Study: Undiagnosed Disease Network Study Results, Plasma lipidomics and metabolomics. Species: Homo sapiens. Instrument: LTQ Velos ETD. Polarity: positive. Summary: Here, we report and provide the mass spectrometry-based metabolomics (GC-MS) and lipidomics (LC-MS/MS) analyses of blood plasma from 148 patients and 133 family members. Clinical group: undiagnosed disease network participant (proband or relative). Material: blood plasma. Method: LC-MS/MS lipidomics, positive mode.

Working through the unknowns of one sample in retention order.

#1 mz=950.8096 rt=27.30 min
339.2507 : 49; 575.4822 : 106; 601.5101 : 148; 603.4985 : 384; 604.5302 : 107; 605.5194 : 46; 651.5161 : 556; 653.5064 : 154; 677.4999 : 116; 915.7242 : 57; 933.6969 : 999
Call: Best ion formula, uncertain: C61H108NO6+. This scan alone may not settle the call.

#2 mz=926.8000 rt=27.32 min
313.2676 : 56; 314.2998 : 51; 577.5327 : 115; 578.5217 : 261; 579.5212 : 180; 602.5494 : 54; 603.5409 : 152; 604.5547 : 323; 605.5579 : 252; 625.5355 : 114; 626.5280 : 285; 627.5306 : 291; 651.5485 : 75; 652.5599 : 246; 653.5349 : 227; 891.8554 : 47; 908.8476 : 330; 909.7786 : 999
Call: Best ion formula, uncertain: C59H106NO6+. What was isolated is the M+2 isotope of that ion. Estimated probability 0.81.

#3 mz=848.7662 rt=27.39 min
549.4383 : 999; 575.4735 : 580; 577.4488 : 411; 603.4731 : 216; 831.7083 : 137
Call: Best ion formula, uncertain: C53H102NO6+. This scan alone may not settle the call. Much of the strong signal is not assigned to this ion.

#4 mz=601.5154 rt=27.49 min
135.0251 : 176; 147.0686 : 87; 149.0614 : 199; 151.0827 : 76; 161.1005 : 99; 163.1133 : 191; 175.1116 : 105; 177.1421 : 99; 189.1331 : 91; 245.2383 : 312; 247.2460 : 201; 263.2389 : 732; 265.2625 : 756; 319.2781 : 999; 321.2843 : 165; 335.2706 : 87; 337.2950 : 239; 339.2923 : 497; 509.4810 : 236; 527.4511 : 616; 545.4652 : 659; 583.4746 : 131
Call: Best ion formula, uncertain: C39H69O4+. This scan alone may not settle the call. Much of the strong signal is not assigned to this ion.

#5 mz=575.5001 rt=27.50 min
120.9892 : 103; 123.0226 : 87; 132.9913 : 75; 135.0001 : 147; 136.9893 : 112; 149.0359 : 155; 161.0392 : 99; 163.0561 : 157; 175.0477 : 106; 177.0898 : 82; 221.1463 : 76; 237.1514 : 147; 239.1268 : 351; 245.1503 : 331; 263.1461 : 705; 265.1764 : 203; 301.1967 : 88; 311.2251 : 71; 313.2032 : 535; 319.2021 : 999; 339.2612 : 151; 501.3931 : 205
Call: Ion formula C37H67O4+; adduct and structure open. This scan alone may not settle the call. Much of the strong signal is not assigned to this ion.

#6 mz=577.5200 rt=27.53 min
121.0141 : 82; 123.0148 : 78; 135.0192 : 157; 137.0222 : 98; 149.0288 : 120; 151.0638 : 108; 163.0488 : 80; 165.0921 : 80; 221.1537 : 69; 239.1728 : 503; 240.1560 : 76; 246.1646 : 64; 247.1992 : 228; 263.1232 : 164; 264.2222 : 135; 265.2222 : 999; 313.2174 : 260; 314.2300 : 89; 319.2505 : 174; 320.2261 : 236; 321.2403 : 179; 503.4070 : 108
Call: Ion formula C37H69O4+; adduct and structure open. This scan alone may not settle the call. Much of the strong signal is not assigned to this ion.

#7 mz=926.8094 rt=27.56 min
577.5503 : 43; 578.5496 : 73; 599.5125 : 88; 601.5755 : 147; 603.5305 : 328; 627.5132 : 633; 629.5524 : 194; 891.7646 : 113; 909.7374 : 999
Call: Best ion formula, uncertain: C59H106NO6+. What was isolated is the M+2 isotope of that ion.

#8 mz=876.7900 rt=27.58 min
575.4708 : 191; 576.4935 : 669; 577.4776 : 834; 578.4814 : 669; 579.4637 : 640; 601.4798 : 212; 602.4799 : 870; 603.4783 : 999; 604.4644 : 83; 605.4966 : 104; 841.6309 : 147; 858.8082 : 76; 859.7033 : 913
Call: Best ion formula, uncertain: C55H104NO6+. What was isolated is the M+2 isotope of that ion.

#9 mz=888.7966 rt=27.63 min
589.5246 : 999; 591.5286 : 347; 601.5303 : 440; 603.5214 : 411 C38H69NO4+•; 853.7457 : 43; 871.7381 : 333
Call: Best ion formula, uncertain: C56H106NO6+. This scan alone may not settle the call. Estimated probability 0.75.

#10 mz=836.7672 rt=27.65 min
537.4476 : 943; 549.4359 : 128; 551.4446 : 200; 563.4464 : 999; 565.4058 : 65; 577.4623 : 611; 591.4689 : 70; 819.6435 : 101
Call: Ion formula C52H102NO6+; adduct and structure open. This scan alone may not settle the call. Much of the strong signal is not assigned to this ion.

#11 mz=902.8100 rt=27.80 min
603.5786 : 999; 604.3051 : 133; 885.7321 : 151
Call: Ion formula C57H108NO6+; adduct and structure open. This scan alone may not settle the call.

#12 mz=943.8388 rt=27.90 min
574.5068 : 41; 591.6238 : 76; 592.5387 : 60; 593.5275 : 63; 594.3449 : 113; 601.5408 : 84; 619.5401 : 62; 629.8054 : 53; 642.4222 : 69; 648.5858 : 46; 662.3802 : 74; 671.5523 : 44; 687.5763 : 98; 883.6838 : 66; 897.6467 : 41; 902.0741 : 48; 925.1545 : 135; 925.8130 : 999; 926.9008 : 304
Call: Best ion formula, uncertain: C59H111N2O6+. This ion alone may not settle the call.

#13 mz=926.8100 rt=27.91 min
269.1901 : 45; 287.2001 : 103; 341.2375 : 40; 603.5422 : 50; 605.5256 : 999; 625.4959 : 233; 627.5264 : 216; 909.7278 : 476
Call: Best ion formula, uncertain: C59H108NO6+. Much of the strong signal is not assigned to this ion.

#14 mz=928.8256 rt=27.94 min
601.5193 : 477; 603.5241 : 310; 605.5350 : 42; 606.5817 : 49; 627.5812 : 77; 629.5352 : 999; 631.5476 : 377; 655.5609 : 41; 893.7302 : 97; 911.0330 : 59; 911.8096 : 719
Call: Ion formula C59H108NO6+; adduct and structure open. Class: Glycerolipids. What was isolated is the M+2 isotope of that ion. Estimated probability 0.92.

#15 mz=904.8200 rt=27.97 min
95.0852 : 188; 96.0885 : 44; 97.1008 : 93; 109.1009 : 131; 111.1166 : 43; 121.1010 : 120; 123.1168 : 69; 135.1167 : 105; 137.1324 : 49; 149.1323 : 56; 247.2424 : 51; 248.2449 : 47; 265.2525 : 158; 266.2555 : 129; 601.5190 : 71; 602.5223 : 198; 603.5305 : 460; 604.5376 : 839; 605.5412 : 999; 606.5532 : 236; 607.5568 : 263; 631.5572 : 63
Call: Best ion formula, uncertain: C57H108NO6+. What was isolated is the M+2 isotope of that ion.
